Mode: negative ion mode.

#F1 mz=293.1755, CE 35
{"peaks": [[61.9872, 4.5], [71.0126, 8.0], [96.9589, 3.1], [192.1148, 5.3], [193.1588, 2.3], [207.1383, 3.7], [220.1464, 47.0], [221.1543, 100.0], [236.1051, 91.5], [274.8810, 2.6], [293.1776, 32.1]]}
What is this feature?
Ion formula C17H25O4-; adduct and structure open. A better scan would help confirm this. Retention 4.9 min.

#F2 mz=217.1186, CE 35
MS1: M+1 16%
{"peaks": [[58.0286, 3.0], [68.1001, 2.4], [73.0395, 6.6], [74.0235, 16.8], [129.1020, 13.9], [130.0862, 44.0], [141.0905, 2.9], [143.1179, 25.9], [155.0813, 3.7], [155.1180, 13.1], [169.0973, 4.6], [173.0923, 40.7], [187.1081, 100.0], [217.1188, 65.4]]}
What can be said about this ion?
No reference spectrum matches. No formula scored well. Neutral losses: C2H2O3 to 143.1179. Fragments with one fitting formula: 155.1180 C8H15N2O-, 143.1179 C7H15N2O-, 130.0862 C6H12NO2-, 129.1020 C6H13N2O-, 74.0235 C2H4NO2-, 73.0395 C2H5N2O-. Often a marker: 74.0235 (glycinate); isomers are possible. Retention 5.1 min.

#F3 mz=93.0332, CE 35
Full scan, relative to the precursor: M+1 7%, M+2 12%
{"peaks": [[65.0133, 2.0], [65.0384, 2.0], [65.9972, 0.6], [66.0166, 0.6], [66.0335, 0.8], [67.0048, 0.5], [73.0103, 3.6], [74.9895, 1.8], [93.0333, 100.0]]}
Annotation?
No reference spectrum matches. No formula scored well. Neutral losses: CO to 65.0384. Fragments with one fitting formula: 65.0384 C5H5-. Retention 4.9 min.

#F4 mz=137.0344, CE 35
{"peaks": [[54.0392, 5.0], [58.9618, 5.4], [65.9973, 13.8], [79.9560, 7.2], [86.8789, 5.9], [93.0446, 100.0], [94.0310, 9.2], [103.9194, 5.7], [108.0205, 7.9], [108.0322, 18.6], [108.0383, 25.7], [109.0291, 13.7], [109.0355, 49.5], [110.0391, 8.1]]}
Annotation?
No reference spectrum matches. No formula scored well. Neutral losses: CO2 to 93.0446. Fragments with one fitting formula: 109.0291 C6H5O2-, 93.0446 C5H5N2-. The spectrum may be mixed. Retention 5.1 min.

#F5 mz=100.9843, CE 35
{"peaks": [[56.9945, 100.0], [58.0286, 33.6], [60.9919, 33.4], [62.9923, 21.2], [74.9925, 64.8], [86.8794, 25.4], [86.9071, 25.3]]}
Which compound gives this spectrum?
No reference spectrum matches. No formula scored well. Neutral losses: CO2 to 56.9945. Retention 4.7 min.

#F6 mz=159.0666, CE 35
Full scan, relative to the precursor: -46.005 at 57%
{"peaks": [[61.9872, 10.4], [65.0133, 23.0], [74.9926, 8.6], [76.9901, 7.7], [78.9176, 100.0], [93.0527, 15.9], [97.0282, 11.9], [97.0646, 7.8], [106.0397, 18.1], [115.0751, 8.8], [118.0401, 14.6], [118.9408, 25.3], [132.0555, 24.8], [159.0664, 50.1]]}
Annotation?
Best ion formula, uncertain: C8H7N4-. A better scan would help confirm this. Retention 4.8 min.

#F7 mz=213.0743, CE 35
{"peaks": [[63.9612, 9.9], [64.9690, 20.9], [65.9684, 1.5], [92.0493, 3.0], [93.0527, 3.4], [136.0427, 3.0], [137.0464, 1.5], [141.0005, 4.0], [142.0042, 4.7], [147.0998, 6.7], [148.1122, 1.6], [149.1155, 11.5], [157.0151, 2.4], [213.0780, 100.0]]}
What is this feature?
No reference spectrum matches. No formula scored well. Fragments with one fitting formula: 92.0493 C6H6N-. The spectrum may be mixed. Retention 5.0 min.

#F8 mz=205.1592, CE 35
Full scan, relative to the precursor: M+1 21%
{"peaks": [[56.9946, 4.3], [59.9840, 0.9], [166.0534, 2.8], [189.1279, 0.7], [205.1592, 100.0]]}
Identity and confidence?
Best ion formula, uncertain: C14H21O-. A better scan would help confirm this. Retention 5.0 min.

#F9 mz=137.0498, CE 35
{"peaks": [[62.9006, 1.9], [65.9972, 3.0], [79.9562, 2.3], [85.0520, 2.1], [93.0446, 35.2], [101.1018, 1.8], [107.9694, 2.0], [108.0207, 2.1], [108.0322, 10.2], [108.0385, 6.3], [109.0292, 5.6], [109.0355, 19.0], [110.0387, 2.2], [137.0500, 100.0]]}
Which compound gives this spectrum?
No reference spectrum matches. No formula scored well. Fragments with one fitting formula: 109.0292 C6H5O2-. The spectrum may be mixed. Retention 5.2 min.

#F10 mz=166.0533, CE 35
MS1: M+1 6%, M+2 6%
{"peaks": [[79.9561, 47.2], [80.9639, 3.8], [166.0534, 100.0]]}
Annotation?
Reads as inorganic or metal-containing ion. A better scan would help confirm this. Retention 5.2 min.

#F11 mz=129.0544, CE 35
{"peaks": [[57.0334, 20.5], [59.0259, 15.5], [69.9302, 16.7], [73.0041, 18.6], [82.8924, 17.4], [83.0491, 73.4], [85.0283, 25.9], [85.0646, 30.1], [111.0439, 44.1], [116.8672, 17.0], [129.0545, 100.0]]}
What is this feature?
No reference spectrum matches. No formula scored well. Neutral losses: H2O to 111.0439, CO2 to 85.0646, CH2O2 to 83.0491. Fragments with one fitting formula: 111.0439 C6H7O2-, 85.0283 C4H5O2-, 57.0334 C3H5O-. Retention 4.7 min.

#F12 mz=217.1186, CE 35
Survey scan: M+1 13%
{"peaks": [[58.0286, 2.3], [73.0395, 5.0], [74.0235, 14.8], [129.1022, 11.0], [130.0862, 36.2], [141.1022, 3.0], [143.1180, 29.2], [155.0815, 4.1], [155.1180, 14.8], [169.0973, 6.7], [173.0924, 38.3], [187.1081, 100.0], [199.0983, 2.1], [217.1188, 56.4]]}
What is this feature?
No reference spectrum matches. No formula scored well. Neutral losses: C2H2O3 to 143.1180. Fragments with one fitting formula: 155.1180 C8H15N2O-, 143.1180 C7H15N2O-, 130.0862 C6H12NO2-, 129.1022 C6H13N2O-, 74.0235 C2H4NO2-, 73.0395 C2H5N2O-. Retention 4.8 min.

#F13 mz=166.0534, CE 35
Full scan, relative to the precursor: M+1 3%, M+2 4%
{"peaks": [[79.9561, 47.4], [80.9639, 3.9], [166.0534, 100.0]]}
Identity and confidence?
Reads as inorganic or metal-containing ion. A better scan would help confirm this. Retention 4.8 min.

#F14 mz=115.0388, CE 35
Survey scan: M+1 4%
{"peaks": [[59.0126, 6.3, "C2H3O2-"], [69.0332, 2.7], [71.0126, 5.9, "C3H3O2-"], [71.0490, 100.0, "C4H7O-"], [71.9704, 2.4], [73.0393, 2.9], [79.0565, 2.3], [97.0282, 18.1, "C5H5O2-"], [97.9299, 8.3], [115.0389, 46.0, "C5H7O3- (precursor)"]]}
What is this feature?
C5H7O3-; most likely C5H8O3 as [M-H]-. No structure assigned. Retention 4.9 min.
Chance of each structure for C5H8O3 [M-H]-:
5-oxopentanoate, O=CCCCC(=O)O (18%)
Levulinic acid, CC(=O)CCC(=O)O (7%)
4-hydroxypent-2-enoic acid, CC(O)C=CC(=O)O (6%)
2-Methylacetoacetic acid, CC(=O)C(C)C(=O)O (4%)
5-hydroxypent-4-enoic acid, O=C(O)CCC=CO (in silico) (3%)
something else (62%)

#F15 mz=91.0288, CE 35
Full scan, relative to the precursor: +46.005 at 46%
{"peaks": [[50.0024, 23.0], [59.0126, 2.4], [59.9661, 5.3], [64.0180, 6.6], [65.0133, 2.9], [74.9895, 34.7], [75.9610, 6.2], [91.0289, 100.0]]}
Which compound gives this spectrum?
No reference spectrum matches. No formula scored well. Neutral losses: HCN to 64.0180. Fragments with one fitting formula: 64.0180 C4H2N-. Retention 5.0 min.

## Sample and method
Acquired on: Q Exactive
Study design: Stable-isotope probing of natural marine microbial communities from Puget Sound seawater spiked with 13C7,15N-labelled homarine. Particulate samples were collected over a time course (0 to 96 hours) to track homarine degradation products, with unamended seawater as control.
Treatment: 13C7,15N-labelled homarine
Dose: 90 nM
Material: marine particulate matter on filter
Method: HILIC negative mode DDA
Setting: Puget Sound seawater, 8 m depth, summer
Time: 48 hours
Latitude and longitude as deposited: 48.15 N, 123.01 W
Project: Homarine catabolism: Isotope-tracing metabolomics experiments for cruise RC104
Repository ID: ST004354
